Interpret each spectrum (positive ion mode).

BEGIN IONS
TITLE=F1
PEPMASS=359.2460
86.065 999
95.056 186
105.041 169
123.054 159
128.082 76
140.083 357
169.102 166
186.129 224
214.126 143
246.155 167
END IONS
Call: Low-mass fragments fit 169.102 C13H13+, 128.082 C5H10N3O+. Elutes at 19 s.

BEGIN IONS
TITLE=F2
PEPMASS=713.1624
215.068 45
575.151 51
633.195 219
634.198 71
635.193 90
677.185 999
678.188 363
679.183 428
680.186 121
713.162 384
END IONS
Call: Losses from the precursor: HCl to 677.185, HPO3 to 633.195. Elutes at 99 s.

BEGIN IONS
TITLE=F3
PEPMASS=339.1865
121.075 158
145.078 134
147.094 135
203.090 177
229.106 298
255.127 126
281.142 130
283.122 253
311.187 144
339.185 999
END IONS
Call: No confident match or formula. Elutes at 69 s.

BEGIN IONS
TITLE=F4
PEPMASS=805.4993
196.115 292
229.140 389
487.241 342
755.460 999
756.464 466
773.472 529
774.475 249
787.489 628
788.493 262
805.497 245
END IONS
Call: Losses from the precursor: H2O to 787.489, CH4O to 773.472. Elutes at 60 s.

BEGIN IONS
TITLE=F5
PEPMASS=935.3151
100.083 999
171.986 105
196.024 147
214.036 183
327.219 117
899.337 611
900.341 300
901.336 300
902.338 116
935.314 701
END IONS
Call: Losses from the precursor: HCl to 899.337. Elutes at 45 s.

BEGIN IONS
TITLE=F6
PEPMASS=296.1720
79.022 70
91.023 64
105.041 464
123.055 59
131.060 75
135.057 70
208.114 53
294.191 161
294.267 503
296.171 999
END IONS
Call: Low-mass fragments fit 131.060 C8H7N2+. Elutes at 25 s.

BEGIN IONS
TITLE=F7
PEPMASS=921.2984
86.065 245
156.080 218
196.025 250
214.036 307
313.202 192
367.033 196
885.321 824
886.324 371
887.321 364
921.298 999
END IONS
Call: Losses from the precursor: HCl to 885.321. Elutes at 41 s.

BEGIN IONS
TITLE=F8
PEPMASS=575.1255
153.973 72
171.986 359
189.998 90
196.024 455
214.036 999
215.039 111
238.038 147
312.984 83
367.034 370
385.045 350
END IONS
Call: Unknown. Elutes at 43 s.

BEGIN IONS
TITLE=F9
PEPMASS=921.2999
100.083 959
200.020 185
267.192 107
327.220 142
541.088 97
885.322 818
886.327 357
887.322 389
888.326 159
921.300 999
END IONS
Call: Losses from the precursor: HCl to 885.322. Elutes at 37 s.

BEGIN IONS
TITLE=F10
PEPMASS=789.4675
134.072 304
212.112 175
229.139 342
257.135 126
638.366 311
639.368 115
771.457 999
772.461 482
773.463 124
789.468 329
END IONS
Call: Losses from the precursor: H2O to 771.457. Low-mass fragments fit 134.072 C7H8N3+. Elutes at 62 s.

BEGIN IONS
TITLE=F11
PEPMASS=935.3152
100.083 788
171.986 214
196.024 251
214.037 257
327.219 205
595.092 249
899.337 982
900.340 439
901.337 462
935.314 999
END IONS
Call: Losses from the precursor: HCl to 899.337. Elutes at 48 s.

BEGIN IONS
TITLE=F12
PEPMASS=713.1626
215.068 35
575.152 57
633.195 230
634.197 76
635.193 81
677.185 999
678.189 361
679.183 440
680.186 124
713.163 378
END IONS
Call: Losses from the precursor: HCl to 677.185, HPO3 to 633.195. Elutes at 101 s.

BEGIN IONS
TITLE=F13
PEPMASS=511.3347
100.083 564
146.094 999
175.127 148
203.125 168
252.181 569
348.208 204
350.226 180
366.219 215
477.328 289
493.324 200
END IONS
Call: Losses from the precursor: H2O to 493.324. Elutes at 66 s.

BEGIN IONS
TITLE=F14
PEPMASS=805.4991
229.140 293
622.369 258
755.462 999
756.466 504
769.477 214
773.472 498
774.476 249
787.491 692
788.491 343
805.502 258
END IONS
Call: Losses from the precursor: CH4O to 773.472, 2 H2O to 769.477. Elutes at 59 s.

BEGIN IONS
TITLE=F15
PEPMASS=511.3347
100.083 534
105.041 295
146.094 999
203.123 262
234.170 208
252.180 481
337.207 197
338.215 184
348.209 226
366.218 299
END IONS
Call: Unknown. Elutes at 70 s.

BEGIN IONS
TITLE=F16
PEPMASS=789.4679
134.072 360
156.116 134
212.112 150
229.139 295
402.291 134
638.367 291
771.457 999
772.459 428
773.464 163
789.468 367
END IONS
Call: Losses from the precursor: H2O to 771.457. Low-mass fragments fit 134.072 C7H8N3+. Elutes at 56 s.

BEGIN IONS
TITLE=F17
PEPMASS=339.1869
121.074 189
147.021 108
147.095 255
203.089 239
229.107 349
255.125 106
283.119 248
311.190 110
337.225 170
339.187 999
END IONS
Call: No annotation. Elutes at 66 s.

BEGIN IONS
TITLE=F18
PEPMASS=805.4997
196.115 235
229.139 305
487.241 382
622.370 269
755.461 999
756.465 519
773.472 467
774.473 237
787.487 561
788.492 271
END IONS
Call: Losses from the precursor: H2O to 787.487, CH4O to 773.472. Elutes at 62 s.

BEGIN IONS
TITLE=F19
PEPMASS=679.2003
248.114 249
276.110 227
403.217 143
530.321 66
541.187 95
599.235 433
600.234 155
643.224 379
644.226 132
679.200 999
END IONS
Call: Losses from the precursor: HCl to 643.224, HPO3 to 599.235. Elutes at 82 s.

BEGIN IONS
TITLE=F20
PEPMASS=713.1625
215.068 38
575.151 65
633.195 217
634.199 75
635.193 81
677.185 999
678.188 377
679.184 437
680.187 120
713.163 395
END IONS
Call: Losses from the precursor: HCl to 677.185, HPO3 to 633.195. Elutes at 98 s.

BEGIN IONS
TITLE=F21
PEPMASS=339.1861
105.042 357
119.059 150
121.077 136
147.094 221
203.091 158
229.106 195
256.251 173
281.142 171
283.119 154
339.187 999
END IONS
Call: Unassigned. Elutes at 70 s.

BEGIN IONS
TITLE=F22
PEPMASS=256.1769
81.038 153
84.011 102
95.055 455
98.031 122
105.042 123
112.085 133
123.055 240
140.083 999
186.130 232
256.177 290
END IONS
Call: Low-mass fragments fit 123.055 C6H7N2O+. Elutes at 35 s.

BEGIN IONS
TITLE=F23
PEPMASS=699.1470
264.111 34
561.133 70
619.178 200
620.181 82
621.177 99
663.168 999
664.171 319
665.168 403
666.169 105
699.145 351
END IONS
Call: Losses from the precursor: HCl to 663.168, HPO3 to 619.178. Elutes at 72 s.

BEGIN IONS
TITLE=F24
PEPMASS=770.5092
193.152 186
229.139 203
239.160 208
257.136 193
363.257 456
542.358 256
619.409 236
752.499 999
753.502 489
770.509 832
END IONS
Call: Losses from the precursor: H2O to 752.499. Elutes at 83 s.

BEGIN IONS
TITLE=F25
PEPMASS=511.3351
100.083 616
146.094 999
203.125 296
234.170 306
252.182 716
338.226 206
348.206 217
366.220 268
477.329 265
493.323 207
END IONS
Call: Losses from the precursor: H2O to 493.323. Elutes at 66 s.

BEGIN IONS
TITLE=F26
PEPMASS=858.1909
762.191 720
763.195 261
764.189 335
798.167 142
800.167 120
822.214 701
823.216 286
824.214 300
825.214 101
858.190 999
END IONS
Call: Losses from the precursor: HCl to 822.214, C2H4O2 to 798.167. Elutes at 71 s.

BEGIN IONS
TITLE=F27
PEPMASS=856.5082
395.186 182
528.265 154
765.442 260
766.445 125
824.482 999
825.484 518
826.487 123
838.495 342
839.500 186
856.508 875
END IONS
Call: Losses from the precursor: H2O to 838.495, CH4O to 824.482, C3H9NO2 to 765.442. Elutes at 94 s.

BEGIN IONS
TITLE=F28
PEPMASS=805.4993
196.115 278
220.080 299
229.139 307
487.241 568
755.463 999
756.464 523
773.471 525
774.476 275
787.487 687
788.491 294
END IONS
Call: Losses from the precursor: H2O to 787.487, CH4O to 773.471. Elutes at 63 s.

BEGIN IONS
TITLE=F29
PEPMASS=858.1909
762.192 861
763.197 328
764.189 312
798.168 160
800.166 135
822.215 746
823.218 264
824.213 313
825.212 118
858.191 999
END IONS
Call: Losses from the precursor: HCl to 822.215, C2H4O2 to 798.168. Elutes at 75 s.

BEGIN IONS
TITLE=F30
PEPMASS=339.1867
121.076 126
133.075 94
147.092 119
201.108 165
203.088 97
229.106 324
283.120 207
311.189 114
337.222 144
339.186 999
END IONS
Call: Low-mass fragments fit 147.092 C9H11N2+, 121.076 C7H9N2+. Elutes at 67 s.

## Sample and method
Organism or sample type: Lyngbya sp.
Acquired on: impact HD
Run details: material: cyanobacterial biomass; extract: dichloromethane-methanol (2:1); setting: Puerto Rico
Data set: Moorena bouillonii extracts
